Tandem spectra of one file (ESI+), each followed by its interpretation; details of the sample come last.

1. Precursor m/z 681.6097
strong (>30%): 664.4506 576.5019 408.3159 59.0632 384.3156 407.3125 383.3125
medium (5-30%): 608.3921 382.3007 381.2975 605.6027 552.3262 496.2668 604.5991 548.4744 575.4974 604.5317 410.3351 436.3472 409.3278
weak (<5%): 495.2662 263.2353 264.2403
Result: The ion is C41H81N2O5+. Another ion of the same compound would help confirm this. Some main peaks are unassigned, so the spectrum may be mixed. tR 511 s.

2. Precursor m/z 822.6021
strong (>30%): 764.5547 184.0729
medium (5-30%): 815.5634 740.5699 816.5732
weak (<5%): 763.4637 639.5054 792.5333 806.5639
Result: Ion C47H85NO8P+, likely [M+H]+ of C47H84NO8P; structure open. A better scan would help confirm this. (p = 0.75). tR 373 s.
Assigned peaks: 806.5639 C46H81NO8P+ loss of CH4 | 764.5547 C44H79NO7P+ loss of C3H6O | 740.5699 C46H79NO4P+ loss of CH6O4 | 184.0729 C5H15NO4P+

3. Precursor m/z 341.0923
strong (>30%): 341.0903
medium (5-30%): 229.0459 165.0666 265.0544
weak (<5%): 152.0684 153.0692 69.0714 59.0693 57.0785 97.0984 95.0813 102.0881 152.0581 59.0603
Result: Tentative composition C19H18O4P+. tR 506 s.

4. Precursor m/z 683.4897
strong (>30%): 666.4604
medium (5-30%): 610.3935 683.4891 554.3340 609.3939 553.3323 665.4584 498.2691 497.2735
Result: Candidate ion formulas, none certain: C36H67N4O8+, score 0.14. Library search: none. tR 458 s.

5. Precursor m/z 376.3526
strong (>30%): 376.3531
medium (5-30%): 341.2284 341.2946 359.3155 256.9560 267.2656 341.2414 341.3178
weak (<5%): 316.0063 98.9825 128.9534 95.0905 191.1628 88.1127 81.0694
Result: Precursor loses H2O + NH3 to 341.3178. Small ions: 88.1127 C5H14N+. No formula scored well. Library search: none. tR 305 s.

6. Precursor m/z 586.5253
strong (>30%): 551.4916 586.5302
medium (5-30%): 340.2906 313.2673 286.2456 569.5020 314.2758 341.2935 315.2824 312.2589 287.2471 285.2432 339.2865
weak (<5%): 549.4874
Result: Precursor loses NH3 to 569.5020, H2O + NH3 to 551.4916. No formula scored well. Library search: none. tR 451 s.

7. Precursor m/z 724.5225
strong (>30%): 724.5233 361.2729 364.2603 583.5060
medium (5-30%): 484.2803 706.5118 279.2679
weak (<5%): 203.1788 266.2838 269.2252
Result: Tentatively the lipid PE O-36:5 (C41H74NO7P, [M+H]+). (p = 0.59). tR 405 s.
Assigned peaks: 724.5233 precursor | 706.5118 C41H73NO6P+ loss of H2O | 583.5060 C39H67O3+ loss of C2H8NO4P | 484.2803 C25H43NO6P+ | 361.2729 C23H37O3+ | 279.2679 C19H35O+ | 269.2252 C20H29+ | 266.2838 C18H36N+ | 203.1788 C15H23+

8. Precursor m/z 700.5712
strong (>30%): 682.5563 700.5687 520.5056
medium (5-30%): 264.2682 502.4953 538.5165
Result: Tentatively the lipid HexCer 34:1;O2 (C40H77NO8, [M+H]+). (p = 0.54). tR 375 s.
Assigned peaks: 700.5687 precursor | 682.5563 C40H76NO7+ loss of H2O | 538.5165 C34H68NO3+ loss of C6H10O5 | 520.5056 C34H66NO2+ loss of C6H12O6 | 502.4953 C34H64NO+ loss of C6H14O7 | 264.2682 C18H34N+

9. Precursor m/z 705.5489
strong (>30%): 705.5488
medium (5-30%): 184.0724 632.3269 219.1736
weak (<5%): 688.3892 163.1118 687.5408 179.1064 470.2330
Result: Tentatively the lipid SM 33:1;O3 (C38H77N2O7P, [M+H]+). (p = 0.76). tR 318 s.
Assigned peaks: 705.5488 precursor | 687.5408 C38H76N2O6P+ loss of H2O | 219.1736 C15H23O+ | 184.0724 C5H15NO4P+ | 179.1064 C11H15O2+ | 163.1118 C11H15O+

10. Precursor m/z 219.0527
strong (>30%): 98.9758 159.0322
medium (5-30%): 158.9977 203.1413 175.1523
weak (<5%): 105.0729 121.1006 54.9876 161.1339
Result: Likely metal adduct ion. (p = 0.60). tR 312 s.

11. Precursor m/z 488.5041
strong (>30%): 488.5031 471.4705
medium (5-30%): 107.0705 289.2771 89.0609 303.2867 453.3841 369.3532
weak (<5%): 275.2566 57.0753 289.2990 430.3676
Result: Small ions: 107.0705 C4H11O3+, 89.0609 C4H9O2+. No formula scored well. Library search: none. tR 485 s.

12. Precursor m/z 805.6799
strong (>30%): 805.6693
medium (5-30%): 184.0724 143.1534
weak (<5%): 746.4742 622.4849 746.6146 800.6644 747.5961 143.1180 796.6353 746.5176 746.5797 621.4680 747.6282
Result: Probably SM 40:0;O3, C45H93N2O7P, as [M+H]+. (p = 0.76). tR 459 s.
Assigned peaks: 805.6693 precursor | 747.6282 C43H88O7P+ loss of C2H6N2 | 747.5961 C41H84N2O7P+ loss of C4H10 | 622.4849 C33H69NO7P+ loss of C12H25N | 184.0724 C5H15NO4P+ | 143.1534 C8H19N2+ | 143.1180 C7H15N2O+

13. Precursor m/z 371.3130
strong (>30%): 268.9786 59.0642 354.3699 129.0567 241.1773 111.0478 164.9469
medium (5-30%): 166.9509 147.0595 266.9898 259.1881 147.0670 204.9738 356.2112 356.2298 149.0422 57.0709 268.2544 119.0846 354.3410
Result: The ion is C22H43O4+. A better scan would help confirm this. Some main peaks are unassigned, so the spectrum may be mixed. tR 305 s.

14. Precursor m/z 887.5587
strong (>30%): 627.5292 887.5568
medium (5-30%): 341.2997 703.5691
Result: Tentatively the lipid PI 38:4 (C47H83O13P, [M+H]+). (p = 0.59). tR 356 s.

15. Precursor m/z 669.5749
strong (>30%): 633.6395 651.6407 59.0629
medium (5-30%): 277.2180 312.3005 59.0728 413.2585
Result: The ion is C39H77N2O6+. Another ion of the same compound would help confirm this. tR 504 s.

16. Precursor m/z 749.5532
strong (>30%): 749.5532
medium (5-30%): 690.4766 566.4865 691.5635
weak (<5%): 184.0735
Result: The ion is C41H79N2NaO6P+. tR 335 s.

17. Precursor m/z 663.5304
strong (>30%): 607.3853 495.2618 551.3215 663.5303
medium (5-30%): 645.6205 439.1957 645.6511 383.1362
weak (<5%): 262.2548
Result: The ion is C39H76KO5+. Another ion of the same compound would help confirm this. tR 534 s.

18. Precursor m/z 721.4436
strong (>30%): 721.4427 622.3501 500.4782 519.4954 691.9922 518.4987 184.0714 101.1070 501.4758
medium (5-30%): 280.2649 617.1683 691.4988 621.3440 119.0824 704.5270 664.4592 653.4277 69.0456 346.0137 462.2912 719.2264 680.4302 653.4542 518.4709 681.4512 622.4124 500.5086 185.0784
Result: Small ions: 101.1070 C5H13N2+, 69.0456 C3H5N2+. No formula scored well. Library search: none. tR 326 s.

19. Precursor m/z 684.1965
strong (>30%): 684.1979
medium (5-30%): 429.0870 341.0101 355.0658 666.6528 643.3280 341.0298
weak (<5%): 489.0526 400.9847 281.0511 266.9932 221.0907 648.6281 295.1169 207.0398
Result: Likely siloxane background ion. A better scan would help confirm this. (p = 0.93). tR 506 s.

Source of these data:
Organism: Homo sapiens
Time: baseline
Treatment: subcutaneous leptin
Clinical group: fatty liver disease (NAFLD)
Material: serum
Method: positive mode QTOF
Study: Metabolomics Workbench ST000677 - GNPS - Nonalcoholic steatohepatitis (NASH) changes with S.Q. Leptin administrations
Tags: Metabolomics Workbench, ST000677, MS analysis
